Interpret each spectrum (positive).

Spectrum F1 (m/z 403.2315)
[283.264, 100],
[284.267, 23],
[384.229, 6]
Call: Best ion formula, uncertain: C20H35O8+. This scan alone may not settle the call. Estimated probability 0.61. tR 32.8 min.

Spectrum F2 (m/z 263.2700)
[132.139, 100] <C7H18NO+>,
[104.992, 7]
Call: Best ion formula, uncertain: C14H35N2O2+. Estimated probability 0.74. tR 32.9 min.

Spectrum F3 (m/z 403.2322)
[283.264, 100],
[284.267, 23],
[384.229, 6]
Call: Best ion formula, uncertain: C20H35O8+. Estimated probability 0.55. tR 33.0 min.

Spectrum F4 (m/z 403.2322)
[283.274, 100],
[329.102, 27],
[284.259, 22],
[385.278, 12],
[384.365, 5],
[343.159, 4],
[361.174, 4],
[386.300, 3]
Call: Best ion formula, uncertain: C20H35O8+. This scan alone may not settle the call. Some main peaks are unassigned, so the spectrum may be mixed. tR 33.0 min.

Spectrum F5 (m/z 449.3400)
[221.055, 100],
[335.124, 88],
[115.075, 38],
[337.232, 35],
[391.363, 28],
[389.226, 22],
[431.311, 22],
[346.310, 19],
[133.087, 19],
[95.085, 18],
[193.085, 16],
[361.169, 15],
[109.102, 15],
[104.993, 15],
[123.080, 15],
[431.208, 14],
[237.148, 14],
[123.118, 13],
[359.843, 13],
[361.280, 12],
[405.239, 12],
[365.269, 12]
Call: Low-mass fragments fit 133.087 C6H13O3+, 123.118 C9H15+, 123.080 C8H11O+, 115.075 C6H11O2+, 109.102 C8H13+, 95.085 C7H11+. Commonly read as 133.087 (polyethylene glycol unit), though other structures fit. No formula scored well. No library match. tR 33.0 min.

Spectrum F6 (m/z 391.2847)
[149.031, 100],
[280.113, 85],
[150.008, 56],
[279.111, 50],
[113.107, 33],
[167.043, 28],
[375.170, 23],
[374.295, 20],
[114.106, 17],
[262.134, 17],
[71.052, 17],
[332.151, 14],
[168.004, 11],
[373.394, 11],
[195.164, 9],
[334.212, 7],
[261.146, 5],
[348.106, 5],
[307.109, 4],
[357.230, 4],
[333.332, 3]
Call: The ion is C24H39O4+. This scan alone may not settle the call. Some main peaks are unassigned, so the spectrum may be mixed. tR 33.2 min.

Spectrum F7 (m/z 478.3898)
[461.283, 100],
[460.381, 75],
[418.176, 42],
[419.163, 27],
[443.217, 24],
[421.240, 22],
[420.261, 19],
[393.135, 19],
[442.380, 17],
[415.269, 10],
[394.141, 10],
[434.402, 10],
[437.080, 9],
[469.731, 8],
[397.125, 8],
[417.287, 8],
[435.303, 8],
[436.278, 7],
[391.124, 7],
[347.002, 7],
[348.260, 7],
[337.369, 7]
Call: Best ion formula, uncertain: C29H52NO4+. tR 33.2 min.

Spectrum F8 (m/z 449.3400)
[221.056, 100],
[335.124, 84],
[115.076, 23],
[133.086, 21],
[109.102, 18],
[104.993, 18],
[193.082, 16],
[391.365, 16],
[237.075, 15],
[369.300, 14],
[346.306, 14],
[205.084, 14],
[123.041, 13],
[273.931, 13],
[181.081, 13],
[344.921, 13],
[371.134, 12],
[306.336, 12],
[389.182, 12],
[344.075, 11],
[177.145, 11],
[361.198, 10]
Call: Low-mass fragments fit 115.076 C6H11O2+, 109.102 C8H13+. No formula scored well. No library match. tR 33.2 min.

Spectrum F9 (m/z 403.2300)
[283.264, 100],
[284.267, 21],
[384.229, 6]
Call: Tentative formulas, best first: C24H35O3S+ 0.36. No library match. tR 33.3 min.

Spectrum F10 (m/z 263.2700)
[132.139, 100] <C7H18NO+>,
[104.992, 6]
Call: Best ion formula, uncertain: C14H35N2O2+. Estimated probability 0.74. tR 33.4 min.

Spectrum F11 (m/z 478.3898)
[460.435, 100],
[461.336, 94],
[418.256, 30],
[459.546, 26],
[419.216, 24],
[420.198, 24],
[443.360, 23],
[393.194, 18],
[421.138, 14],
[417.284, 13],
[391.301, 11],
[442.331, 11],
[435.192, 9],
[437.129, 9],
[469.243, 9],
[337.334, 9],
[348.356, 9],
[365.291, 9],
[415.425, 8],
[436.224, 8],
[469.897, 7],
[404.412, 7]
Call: Best ion formula, uncertain: C29H52NO4+. This scan alone may not settle the call. Some main peaks are unassigned, so the spectrum may be mixed. tR 33.4 min.

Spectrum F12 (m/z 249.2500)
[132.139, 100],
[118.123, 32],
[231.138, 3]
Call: No formula scored well. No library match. tR 33.4 min.

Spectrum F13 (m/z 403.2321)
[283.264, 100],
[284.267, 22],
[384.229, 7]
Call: Best ion formula, uncertain: C20H35O8+. Estimated probability 0.55. tR 33.5 min.

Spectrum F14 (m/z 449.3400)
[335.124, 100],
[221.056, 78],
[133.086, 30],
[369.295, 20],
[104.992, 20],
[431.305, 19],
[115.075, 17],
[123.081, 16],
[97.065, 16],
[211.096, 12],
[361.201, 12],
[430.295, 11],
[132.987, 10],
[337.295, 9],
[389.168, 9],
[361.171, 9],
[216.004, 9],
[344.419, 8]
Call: Best ion formula, uncertain: C26H45N2O4+. This scan alone may not settle the call. tR 33.5 min.

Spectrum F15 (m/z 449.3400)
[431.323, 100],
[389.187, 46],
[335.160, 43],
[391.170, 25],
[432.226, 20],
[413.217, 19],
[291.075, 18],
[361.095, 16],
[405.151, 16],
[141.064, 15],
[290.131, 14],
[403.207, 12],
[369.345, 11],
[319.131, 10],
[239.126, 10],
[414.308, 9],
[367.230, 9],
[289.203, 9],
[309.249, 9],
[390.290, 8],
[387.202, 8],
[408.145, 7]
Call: Best ion formula, uncertain: C26H45N2O4+. This scan alone may not settle the call. tR 33.5 min.

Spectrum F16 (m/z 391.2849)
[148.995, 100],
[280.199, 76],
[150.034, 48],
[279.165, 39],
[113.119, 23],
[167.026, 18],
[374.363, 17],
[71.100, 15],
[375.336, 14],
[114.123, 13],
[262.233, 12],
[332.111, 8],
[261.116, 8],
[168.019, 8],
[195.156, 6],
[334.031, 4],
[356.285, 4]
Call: The ion is C24H39O4+. This scan alone may not settle the call. Some main peaks are unassigned, so the spectrum may be mixed. tR 33.6 min.

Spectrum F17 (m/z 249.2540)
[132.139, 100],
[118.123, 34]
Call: Low-mass fragments fit 132.139 C7H18NO+, 118.123 C6H16NO+. No formula scored well. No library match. tR 33.6 min.

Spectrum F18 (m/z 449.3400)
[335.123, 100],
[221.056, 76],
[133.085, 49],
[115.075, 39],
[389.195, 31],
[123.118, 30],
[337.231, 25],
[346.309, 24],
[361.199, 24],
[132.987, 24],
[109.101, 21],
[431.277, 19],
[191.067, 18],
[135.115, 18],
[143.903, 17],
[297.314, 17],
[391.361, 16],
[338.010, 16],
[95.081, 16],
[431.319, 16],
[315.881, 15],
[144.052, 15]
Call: Low-mass fragments fit 123.118 C9H15+, 115.075 C6H11O2+, 109.101 C8H13+. No formula scored well. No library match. tR 33.7 min.

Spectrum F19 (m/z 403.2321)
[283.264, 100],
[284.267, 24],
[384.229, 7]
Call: Best ion formula, uncertain: C20H35O8+. Estimated probability 0.54. tR 33.7 min.

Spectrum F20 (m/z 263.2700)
[132.139, 100] <C7H18NO+>,
[104.992, 6]
Call: Best ion formula, uncertain: C14H35N2O2+. Estimated probability 0.74. tR 33.8 min.

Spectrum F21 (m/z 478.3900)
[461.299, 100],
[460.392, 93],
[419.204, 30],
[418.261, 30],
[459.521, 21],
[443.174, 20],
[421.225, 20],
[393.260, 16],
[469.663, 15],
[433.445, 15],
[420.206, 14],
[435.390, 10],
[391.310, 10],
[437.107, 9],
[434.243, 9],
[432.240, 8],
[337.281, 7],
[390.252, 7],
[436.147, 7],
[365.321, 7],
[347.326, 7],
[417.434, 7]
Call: Best ion formula, uncertain: C29H52NO4+. This scan alone may not settle the call. Some main peaks are unassigned, so the spectrum may be mixed. tR 33.9 min.

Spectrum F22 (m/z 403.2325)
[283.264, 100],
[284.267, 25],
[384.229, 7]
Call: Best ion formula, uncertain: C20H35O8+. Estimated probability 0.78. tR 33.9 min.

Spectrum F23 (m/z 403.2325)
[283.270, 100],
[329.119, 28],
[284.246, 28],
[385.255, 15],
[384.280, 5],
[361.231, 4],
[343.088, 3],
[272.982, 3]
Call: Best ion formula, uncertain: C20H35O8+. This scan alone may not settle the call. Some main peaks are unassigned, so the spectrum may be mixed. tR 33.9 min.

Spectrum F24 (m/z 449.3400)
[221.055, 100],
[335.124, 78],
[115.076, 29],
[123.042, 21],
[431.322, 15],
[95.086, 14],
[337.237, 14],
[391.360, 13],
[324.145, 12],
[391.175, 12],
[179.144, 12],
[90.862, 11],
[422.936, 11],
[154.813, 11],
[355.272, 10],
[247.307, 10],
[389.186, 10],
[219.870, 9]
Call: Low-mass fragments fit 115.076 C6H11O2+, 95.086 C7H11+. No formula scored well. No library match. tR 33.9 min.

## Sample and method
Species: Homo sapiens
Instrument: LTQ Velos ETD
Method: LC-MS/MS lipidomics, positive mode
Material: blood plasma
Study: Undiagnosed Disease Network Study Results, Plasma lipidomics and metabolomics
